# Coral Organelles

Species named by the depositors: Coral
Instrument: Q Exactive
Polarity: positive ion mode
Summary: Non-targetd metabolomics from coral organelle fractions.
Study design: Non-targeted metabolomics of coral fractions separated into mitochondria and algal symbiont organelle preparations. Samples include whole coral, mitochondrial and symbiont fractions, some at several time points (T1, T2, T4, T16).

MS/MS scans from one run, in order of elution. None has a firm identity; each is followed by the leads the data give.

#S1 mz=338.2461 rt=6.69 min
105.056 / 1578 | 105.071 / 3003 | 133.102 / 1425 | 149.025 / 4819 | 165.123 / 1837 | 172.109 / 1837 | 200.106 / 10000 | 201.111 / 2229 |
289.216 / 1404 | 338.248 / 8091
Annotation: Small ions: 133.102 C10H13+.

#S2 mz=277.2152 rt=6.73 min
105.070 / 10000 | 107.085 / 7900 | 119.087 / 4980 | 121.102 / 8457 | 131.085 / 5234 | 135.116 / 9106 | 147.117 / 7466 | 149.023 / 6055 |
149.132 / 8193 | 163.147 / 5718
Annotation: Small ions: 147.117 C11H15+, 131.085 C10H11+, 107.085 C8H11+, 105.070 C8H9+.

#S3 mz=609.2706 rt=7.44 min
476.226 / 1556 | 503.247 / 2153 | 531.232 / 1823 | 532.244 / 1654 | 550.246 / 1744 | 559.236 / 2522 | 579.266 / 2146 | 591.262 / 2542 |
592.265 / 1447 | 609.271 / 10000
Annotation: Best ion formula, uncertain: C35H37N4O6+.

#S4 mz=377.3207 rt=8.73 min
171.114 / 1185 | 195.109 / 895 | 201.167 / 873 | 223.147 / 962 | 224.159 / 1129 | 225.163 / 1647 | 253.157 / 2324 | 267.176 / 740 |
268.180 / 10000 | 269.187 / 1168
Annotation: Unknown.

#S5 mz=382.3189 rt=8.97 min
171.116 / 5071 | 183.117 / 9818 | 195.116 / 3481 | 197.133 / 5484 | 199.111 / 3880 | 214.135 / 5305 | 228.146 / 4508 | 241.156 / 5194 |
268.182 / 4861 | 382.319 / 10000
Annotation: Unknown.

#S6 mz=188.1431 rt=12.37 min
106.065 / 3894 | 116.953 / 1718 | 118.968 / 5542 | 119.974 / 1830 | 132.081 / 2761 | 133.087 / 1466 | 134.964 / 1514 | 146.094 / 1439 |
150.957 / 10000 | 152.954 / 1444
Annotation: Best ion formula, uncertain: C13H18N+. This spectrum alone may not be enough to confirm it. Some main peaks are unassigned, so the spectrum may be mixed.
